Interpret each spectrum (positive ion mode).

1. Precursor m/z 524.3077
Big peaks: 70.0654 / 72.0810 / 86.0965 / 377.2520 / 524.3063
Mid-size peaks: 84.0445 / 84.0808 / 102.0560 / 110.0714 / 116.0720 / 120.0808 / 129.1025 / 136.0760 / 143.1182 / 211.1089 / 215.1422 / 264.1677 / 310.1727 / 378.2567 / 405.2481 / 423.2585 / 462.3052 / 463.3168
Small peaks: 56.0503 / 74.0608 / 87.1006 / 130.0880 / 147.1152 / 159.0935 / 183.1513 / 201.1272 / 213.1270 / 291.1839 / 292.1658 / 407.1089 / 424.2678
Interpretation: C23H43N5NaO7+; most likely C23H43N5O7 as [M+Na]+. No structure assigned. Class: Carboxylic acids and derivatives. This ion alone may not settle the call. Estimated probability 0.88. Retention time: 2.3 min.
Fragment ions: 56.0503 C3H6N+; 70.0654 C4H8N+; 72.0810 C4H10N+; 74.0608 C3H8NO+; 84.0445 C4H6NO+; 84.0808 C5H10N+; 86.0965 C5H12N+; 102.0560 C4H8NO2+; 110.0714 C5H8N3+; 116.0720 C5H10NO2+; 120.0808 C8H10N+; 129.1025 C6H13N2O+; 136.0760 C8H10NO+; 143.1182 C7H15N2O+; 201.1272 C14H17O+; 213.1270 C15H17O+; 292.1658 C15H22N3O3+; 462.3052 C22H41N5NaO4+ loss of CH2O3; 524.3063 precursor

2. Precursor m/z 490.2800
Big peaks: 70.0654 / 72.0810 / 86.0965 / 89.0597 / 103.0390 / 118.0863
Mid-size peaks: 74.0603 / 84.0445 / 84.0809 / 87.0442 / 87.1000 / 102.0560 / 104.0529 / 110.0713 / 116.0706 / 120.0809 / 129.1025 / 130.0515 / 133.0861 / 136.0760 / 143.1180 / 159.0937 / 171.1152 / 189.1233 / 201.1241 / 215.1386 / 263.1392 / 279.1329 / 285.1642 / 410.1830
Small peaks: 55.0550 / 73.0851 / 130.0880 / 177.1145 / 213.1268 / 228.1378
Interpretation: Low-mass fragments fit 120.0809 C8H10N+, 118.0863 C5H12NO2+, 116.0706 C5H10NO2+, 103.0390 C4H7O3+, 102.0560 C4H8NO2+, 89.0597 C4H9O2+, 87.0442 C4H7O2+, 86.0965 C5H12N+, 84.0809 C5H10N+, 84.0445 C4H6NO+, 74.0603 C3H8NO+, 72.0810 C4H10N+, 70.0654 C4H8N+. Retention time: 2.4 min.

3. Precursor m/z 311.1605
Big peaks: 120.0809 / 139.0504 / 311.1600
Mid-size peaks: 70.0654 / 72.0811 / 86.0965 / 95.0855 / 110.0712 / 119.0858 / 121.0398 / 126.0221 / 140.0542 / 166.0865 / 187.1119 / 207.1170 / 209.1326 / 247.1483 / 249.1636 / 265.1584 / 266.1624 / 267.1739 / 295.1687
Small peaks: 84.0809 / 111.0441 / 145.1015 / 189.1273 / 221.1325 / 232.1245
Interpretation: Ion formula probably C15H23N2O5+. The call may need more than this one scan. Estimated probability 0.55. Retention time: 2.5 min.
Fragment ions: 70.0654 C4H8N+; 72.0811 C4H10N+; 84.0809 C5H10N+; 86.0965 C5H12N+; 95.0855 C7H11+; 111.0441 C6H7O2+; 119.0858 C9H11+; 120.0809 C8H10N+; 121.0398 C6H5N2O+; 139.0504 C6H7N2O2+; 145.1015 C11H13+; 166.0865 C9H12NO2+; 187.1119 C13H15O+; 189.1273 C13H17O+; 311.1600 precursor

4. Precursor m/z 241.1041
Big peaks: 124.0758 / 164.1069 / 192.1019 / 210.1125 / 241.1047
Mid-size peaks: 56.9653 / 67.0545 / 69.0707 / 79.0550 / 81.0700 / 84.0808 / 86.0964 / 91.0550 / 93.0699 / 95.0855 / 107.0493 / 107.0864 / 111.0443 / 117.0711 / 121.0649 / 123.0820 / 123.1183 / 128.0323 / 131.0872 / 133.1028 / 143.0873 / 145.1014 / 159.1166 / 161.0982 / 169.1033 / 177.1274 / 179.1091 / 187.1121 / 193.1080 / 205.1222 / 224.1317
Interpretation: Low-mass fragments fit 117.0711 C9H9+, 95.0855 C7H11+, 91.0550 C7H7+, 86.0964 C5H12N+, 84.0808 C5H10N+, 81.0700 C6H9+, 79.0550 C6H7+, 69.0707 C5H9+, 67.0545 C5H7+. Retention time: 2.6 min.

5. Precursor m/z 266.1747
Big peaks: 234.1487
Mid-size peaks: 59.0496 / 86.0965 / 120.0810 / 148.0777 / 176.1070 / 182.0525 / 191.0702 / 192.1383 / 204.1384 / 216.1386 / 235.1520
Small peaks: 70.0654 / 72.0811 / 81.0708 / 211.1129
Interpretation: C15H24NO3+; most likely C15H23NO3 as [M+H]+. No structure assigned. Estimated probability 0.89. Retention time: 2.6 min.
Fragment ions: 59.0496 C3H7O+; 70.0654 C4H8N+; 72.0811 C4H10N+; 81.0708 C6H9+; 86.0965 C5H12N+; 120.0810 C8H10N+; 176.1070 C11H14NO+ loss of C4H10O2; 192.1383 C12H18NO+ loss of C3H6O2; 204.1384 C13H18NO+ loss of C2H6O2; 216.1386 C14H18NO+ loss of CH6O2; 234.1487 C14H20NO2+ loss of CH4O

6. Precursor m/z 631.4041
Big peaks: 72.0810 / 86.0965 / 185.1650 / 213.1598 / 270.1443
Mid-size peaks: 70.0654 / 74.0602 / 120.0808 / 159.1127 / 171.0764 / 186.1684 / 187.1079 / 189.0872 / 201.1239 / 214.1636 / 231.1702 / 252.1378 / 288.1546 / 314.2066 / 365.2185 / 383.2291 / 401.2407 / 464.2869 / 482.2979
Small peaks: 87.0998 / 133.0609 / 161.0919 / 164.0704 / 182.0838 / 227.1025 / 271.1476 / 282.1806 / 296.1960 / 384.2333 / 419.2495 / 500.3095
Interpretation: Tentatively CC(C)CC(N)C(=O)NC(C(=O)NC(C(=O)NC(C(=O)NC(CO)C(=O)NC(CC(C)C)C(=O)O)C(C)C)C(C)O)C(C)C or a related isomer (C29H54N6O9, [M+H]+). Estimated probability 0.51. Retention time: 2.7 min.
Fragment ions: 70.0654 C4H8N+; 72.0810 C4H10N+; 74.0602 C3H8NO+; 86.0965 C5H12N+; 120.0808 C8H10N+; 133.0609 C4H9N2O3+; 159.1127 C7H15N2O2+; 161.0919 C6H13N2O3+; 164.0704 C9H10NO2+; 171.0764 C7H11N2O3+; 185.1650 C10H21N2O+; 187.1079 C8H15N2O3+; 201.1239 C9H17N2O3+; 213.1598 C11H21N2O2+; 231.1702 C11H23N2O3+; 252.1378 C17H18NO+; 270.1443 C12H20N3O4+; 282.1806 C14H24N3O3+; 288.1546 C12H22N3O5+; 296.1960 C15H26N3O3+; 314.2066 C15H28N3O4+; 401.2407 C18H33N4O6+; 464.2869 C22H42NO9+

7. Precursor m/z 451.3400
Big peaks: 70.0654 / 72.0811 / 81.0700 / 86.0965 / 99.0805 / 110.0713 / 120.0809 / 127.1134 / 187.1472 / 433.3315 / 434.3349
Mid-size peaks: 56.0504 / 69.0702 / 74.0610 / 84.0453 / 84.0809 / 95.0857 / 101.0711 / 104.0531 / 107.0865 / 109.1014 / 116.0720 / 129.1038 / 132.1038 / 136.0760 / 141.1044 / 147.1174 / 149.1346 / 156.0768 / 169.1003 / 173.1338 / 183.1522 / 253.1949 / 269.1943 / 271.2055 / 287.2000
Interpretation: Formula candidates: C23H43N6O3+, score 0.14. Neutral losses: H2O to 433.3315. Low-mass fragments fit 173.1338 C13H17+, 147.1174 C11H15+, 120.0809 C8H10N+, 109.1014 C8H13+, 107.0865 C8H11+, 101.0711 C4H9N2O+, 95.0857 C7H11+, 86.0965 C5H12N+, 84.0809 C5H10N+, 84.0453 C4H6NO+, 81.0700 C6H9+, 74.0610 C3H8NO+, 72.0811 C4H10N+, 70.0654 C4H8N+, 69.0702 C5H9+, 56.0504 C3H6N+. Retention time: 2.7 min.

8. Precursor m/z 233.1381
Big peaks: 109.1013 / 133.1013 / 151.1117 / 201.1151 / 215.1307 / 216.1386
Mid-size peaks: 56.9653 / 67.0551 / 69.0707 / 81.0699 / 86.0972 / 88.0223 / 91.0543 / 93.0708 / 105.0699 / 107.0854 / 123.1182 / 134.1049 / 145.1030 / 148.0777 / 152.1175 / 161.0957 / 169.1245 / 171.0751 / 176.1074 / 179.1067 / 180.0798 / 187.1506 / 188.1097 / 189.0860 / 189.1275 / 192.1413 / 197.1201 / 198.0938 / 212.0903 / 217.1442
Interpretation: Ion formula probably C11H21O5+. Retention time: 2.8 min.

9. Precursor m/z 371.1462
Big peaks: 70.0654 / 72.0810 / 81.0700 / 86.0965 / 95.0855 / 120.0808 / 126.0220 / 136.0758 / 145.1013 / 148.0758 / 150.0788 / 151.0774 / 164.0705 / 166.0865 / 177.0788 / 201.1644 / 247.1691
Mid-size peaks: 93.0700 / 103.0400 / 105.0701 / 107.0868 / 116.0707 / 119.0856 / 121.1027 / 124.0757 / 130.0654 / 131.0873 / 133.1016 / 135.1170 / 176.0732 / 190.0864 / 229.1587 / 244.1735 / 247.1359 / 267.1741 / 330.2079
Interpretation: Low-mass fragments fit 145.1013 C11H13+, 135.1170 C10H15+, 133.1016 C10H13+, 130.0654 C9H8N+, 120.0808 C8H10N+, 119.0856 C9H11+, 116.0707 C5H10NO2+, 107.0868 C8H11+, 105.0701 C8H9+, 95.0855 C7H11+, 93.0700 C7H9+, 86.0965 C5H12N+, 81.0700 C6H9+, 72.0810 C4H10N+, 70.0654 C4H8N+. Retention time: 2.9 min.

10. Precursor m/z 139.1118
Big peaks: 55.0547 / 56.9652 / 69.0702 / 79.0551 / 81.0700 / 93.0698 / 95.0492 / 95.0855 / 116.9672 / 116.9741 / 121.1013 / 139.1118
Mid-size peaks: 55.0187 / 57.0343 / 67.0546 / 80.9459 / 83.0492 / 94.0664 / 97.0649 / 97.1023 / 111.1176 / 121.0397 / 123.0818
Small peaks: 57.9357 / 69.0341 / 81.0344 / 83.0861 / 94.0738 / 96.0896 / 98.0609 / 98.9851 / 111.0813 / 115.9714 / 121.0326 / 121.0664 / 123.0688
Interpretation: C9H15O+; most likely C9H14O as [M+H]+. No structure assigned. Estimated probability 0.72. Retention time: 2.9 min.
Fragment ions: 55.0187 C3H3O+ loss of C6H12; 55.0547 C4H7+ loss of C5H8O; 57.0343 C3H5O+ loss of C6H10; 67.0546 C5H7+ loss of C4H8O; 69.0341 C4H5O+ loss of C5H10; 69.0702 C5H9+ loss of C4H6O; 79.0551 C6H7+ loss of C3H8O; 81.0344 C5H5O+ loss of C4H10; 81.0700 C6H9+ loss of C3H6O; 83.0492 C5H7O+ loss of C4H8; 83.0861 C6H11+ loss of C3H4O; 93.0698 C7H9+ loss of C2H6O; 95.0492 C6H7O+ loss of C3H8; 95.0855 C7H11+ loss of C2H4O; 97.0649 C6H9O+ loss of C3H6; 97.1023 C7H13+ loss of C2H2O; 111.0813 C7H11O+ loss of C2H4; 111.1176 C8H15+ loss of CO; 121.1013 C9H13+ loss of H2O; 123.0818 C8H11O+ loss of CH4; 139.1118 precursor
Structure candidates for C9H14O [M+H]+, most likely first: Trans,cis-2,6-Nonadienal, CCC=CCCC=CC=O (0.06); 2-prop-2-enylcyclohexan-1-one, C=CCC1CCCCC1=O (0.04); none of these (0.90)

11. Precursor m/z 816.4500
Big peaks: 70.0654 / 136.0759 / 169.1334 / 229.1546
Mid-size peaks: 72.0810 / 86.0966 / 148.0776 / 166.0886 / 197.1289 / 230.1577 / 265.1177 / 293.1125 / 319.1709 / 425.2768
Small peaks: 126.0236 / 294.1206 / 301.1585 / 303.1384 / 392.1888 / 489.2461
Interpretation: C40H62N7O11+; most likely C40H61N7O11 as [M+H]+. No structure assigned. Class: Carboxylic acids and derivatives. Estimated probability 0.89. Retention time: 3.1 min.
Fragment ions: 70.0654 C4H8N+; 72.0810 C4H10N+; 86.0966 C5H12N+; 136.0759 C8H10NO+; 169.1334 C9H17N2O+; 197.1289 C10H17N2O2+; 229.1546 C11H21N2O3+

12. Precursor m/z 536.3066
Big peaks: 84.0809 / 123.0442 / 126.0221 / 129.1024 / 130.0864 / 147.1163 / 148.0039 / 167.0702 / 236.0582 / 319.2410 / 337.2519
Mid-size peaks: 81.0700 / 86.0964 / 95.0855 / 107.0856 / 119.0856 / 121.0649 / 121.1013 / 130.0500 / 133.1013 / 145.1013 / 148.0603 / 149.0616 / 157.1013 / 159.1167 / 161.1322 / 173.1323 / 185.1325 / 199.1485 / 209.1323 / 211.1482 / 365.2838 / 411.2903 / 483.3626 / 500.2832 / 501.3791
Interpretation: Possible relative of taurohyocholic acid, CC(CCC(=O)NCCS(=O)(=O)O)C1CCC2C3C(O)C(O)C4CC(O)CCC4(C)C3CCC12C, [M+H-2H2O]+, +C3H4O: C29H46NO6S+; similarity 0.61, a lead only. Neutral losses: 2 H2O to 500.2832. Low-mass fragments fit 173.1323 C13H17+, 161.1322 C12H17+, 159.1167 C12H15+, 157.1013 C12H13+, 145.1013 C11H13+, 133.1013 C10H13+, 130.0500 C5H8NO3+, 121.1013 C9H13+, 119.0856 C9H11+, 107.0856 C8H11+, 95.0855 C7H11+, 86.0964 C5H12N+, 84.0809 C5H10N+, 81.0700 C6H9+. Retention time: 3.5 min.

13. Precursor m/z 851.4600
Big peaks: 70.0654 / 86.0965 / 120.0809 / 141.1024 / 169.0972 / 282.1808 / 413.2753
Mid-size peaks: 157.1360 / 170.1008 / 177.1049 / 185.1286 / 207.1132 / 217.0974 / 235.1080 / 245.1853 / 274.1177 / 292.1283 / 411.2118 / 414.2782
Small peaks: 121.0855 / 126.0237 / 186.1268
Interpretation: C43H63N8O10+; most likely C43H62N8O10 as [M+H]+. No structure assigned. Estimated probability 0.87. Retention time: 3.5 min.
Fragment ions: 70.0654 C4H8N+; 86.0965 C5H12N+; 120.0809 C8H10N+; 141.1024 C7H13N2O+; 169.0972 C8H13N2O2+; 185.1286 C9H17N2O2+; 186.1268 C13H16N+; 207.1132 C11H15N2O2+; 217.0974 C12H13N2O2+; 235.1080 C12H15N2O3+; 274.1177 C14H16N3O3+; 282.1808 C14H24N3O3+
Structure candidates for C43H62N8O10 [M+H]+, most likely first: CC(C)CC(NC(=O)C(CC(C)C)NC(=O)C(C)NC(=O)C1CCCN1C(=O)C(Cc1ccccc1)NC(=O)CNC(=O)C(CO)NC(=O)C(N)Cc1ccccc1)C(=O)O (in silico) (0.10); none of these (0.90)

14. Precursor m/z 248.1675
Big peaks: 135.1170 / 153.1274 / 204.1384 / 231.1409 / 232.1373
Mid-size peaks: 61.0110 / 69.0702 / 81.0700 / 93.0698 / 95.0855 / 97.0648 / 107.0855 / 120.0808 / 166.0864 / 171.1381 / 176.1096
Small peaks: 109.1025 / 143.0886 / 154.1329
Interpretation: Ion formula probably C12H26NO2S+. This ion alone may not settle the call. Estimated probability 0.80. Retention time: 3.6 min.
Fragment ions: 61.0110 C2H5S+; 69.0702 C5H9+; 81.0700 C6H9+; 93.0698 C7H9+; 95.0855 C7H11+; 97.0648 C6H9O+; 107.0855 C8H11+; 109.1025 C8H13+; 135.1170 C10H15+; 143.0886 C8H15S+; 153.1274 C10H17O+ loss of C2H9NOS; 171.1381 C10H19O2+ loss of C2H7NS; 176.1096 C8H18NOS+ loss of C4H8O; 231.1409 C12H23O2S+ loss of NH3; 232.1373 C11H22NO2S+ loss of CH4

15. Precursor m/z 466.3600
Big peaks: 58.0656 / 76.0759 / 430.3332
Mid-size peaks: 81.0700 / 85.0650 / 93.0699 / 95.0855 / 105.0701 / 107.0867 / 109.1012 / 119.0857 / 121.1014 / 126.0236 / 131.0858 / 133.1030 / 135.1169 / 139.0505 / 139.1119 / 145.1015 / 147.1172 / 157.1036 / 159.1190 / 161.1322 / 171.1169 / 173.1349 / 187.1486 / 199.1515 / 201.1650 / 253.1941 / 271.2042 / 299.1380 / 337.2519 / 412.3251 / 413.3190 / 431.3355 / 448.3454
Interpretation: Low-mass fragments fit 171.1169 C13H15+, 161.1322 C12H17+, 147.1172 C11H15+, 145.1015 C11H13+, 135.1169 C10H15+, 131.0858 C10H11+, 121.1014 C9H13+, 119.0857 C9H11+, 109.1012 C8H13+, 107.0867 C8H11+, 105.0701 C8H9+, 95.0855 C7H11+, 93.0699 C7H9+, 81.0700 C6H9+, 76.0759 C3H10NO+, 58.0656 C3H8N+. Retention time: 3.7 min.

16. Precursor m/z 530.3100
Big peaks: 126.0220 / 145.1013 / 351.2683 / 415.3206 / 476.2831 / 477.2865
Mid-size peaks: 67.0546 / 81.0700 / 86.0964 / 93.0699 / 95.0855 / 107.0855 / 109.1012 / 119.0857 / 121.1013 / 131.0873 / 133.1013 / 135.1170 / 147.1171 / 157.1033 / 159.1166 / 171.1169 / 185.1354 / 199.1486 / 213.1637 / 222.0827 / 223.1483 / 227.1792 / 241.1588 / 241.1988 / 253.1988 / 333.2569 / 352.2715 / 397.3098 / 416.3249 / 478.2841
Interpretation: C27H48NO7S+; most likely C27H47NO7S as [M+H]+. No structure assigned. Class: Steroids and steroid derivatives. Estimated probability 0.71. Retention time: 3.9 min.
Fragment ions: 67.0546 C5H7+; 81.0700 C6H9+; 86.0964 C5H12N+; 93.0699 C7H9+; 95.0855 C7H11+; 107.0855 C8H11+; 109.1012 C8H13+; 119.0857 C9H11+; 121.1013 C9H13+; 126.0220 C2H8NO3S+; 133.1013 C10H13+; 135.1170 C10H15+; 145.1013 C11H13+; 147.1171 C11H15+; 159.1166 C12H15+; 171.1169 C13H15+; 185.1354 C11H21S+; 199.1486 C15H19+; 213.1637 C16H21+; 223.1483 C17H19+; 227.1792 C17H23+; 241.1588 C17H21O+; 241.1988 C15H29S+; 253.1988 C16H29S+; 333.2569 C25H33+; 351.2683 C25H35O+; 476.2831 C27H42NO4S+ loss of 3 H2O; 478.2841 C23H44NO7S+ loss of C4H4
Structure candidates for C27H47NO7S [M+H]+, most likely first: CC(CCCC(=O)NCCS(=O)(=O)O)C1CCC2C3C(O)CC4CC(O)CCC4(C)C3CC(O)C12C (in silico) (0.14); none of these (0.86)

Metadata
Source: Mus musculus
Instrument: Q Exactive
Run details: time: age 11.5 weeks; treatment: intermittent hypoxia and hypercapnia; health: obstructive sleep apnea model; material: feces; method: RPLC positive mode Q Exactive; genotype: Ldlr knockout; medium: high-fat diet
Data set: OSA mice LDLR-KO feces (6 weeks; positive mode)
Keywords: sleep apnea, atherosclerosis, gut microbiome, gut metabolome, metabolic diseases
